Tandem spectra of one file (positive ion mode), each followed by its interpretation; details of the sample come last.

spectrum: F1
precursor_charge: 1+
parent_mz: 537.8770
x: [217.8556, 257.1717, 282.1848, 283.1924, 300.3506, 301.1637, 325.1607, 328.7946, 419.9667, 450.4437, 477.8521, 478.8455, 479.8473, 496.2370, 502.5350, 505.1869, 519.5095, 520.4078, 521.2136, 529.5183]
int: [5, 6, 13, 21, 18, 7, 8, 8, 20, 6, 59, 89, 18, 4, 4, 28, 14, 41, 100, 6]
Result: Likely inorganic or metal-containing ion. This scan alone may not settle the call. It comes off at 4816 s.

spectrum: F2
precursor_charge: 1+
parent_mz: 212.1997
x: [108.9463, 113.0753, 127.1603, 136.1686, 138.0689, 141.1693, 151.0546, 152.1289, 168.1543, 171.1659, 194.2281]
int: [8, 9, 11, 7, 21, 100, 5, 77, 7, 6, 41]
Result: Best ion formula, uncertain: C13H26NO+. Some main peaks are unassigned, so the spectrum may be mixed. It comes off at 4905 s.

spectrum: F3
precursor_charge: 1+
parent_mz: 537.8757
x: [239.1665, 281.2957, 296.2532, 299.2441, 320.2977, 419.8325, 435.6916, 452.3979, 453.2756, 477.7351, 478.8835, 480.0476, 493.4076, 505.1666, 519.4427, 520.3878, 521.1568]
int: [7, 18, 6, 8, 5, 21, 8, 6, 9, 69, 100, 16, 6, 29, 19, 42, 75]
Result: Likely inorganic or metal-containing ion. This scan alone may not settle the call. It comes off at 4946 s.

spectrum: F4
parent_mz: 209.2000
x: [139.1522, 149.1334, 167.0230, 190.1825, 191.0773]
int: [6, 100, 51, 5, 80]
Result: Likely siloxane background ion. This scan alone may not settle the call. It comes off at 4960 s.

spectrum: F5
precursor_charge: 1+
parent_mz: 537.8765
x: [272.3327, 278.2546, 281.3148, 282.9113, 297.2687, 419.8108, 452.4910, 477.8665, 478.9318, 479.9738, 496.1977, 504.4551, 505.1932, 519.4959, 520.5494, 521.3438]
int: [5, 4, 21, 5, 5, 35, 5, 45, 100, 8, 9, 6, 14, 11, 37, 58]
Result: Likely inorganic or metal-containing ion. This scan alone may not settle the call. It comes off at 5078 s.

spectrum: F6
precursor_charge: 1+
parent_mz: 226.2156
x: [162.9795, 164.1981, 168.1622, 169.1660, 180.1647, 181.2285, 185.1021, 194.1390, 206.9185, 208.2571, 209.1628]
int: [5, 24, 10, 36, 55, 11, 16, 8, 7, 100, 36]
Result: Best ion formula, uncertain: C14H28NO+. Another ion of the same compound would help confirm this. Some main peaks are unassigned, so the spectrum may be mixed. It comes off at 5123 s.

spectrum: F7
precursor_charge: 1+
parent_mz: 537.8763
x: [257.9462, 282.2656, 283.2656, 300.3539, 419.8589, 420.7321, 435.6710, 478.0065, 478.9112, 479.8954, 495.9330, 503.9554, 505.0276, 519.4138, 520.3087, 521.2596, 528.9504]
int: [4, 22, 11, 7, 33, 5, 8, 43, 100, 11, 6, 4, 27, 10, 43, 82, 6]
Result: Likely inorganic or metal-containing ion. This scan alone may not settle the call. It comes off at 5140 s.

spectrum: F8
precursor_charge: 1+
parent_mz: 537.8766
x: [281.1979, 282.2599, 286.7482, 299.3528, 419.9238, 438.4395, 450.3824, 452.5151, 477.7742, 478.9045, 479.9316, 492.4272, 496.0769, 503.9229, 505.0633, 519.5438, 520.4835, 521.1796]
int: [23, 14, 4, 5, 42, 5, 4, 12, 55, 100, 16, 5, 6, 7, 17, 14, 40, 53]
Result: Likely inorganic or metal-containing ion. This scan alone may not settle the call. It comes off at 5205 s.

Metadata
Organism or sample type: Homo sapiens
MS platform: LTQ Orbitrap Velos
This injection: extract: MPLEx chloroform phase (lipids); method: lipidomics, positive mode, HSS T3 column, LTQ Orbitrap Velos; time: 24 h; material: primary human microvascular endothelial cells; treatment: icMERS-CoV infection
Study: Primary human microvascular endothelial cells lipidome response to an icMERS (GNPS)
Keywords: omics, lipidomics, MERS-CoV
Repository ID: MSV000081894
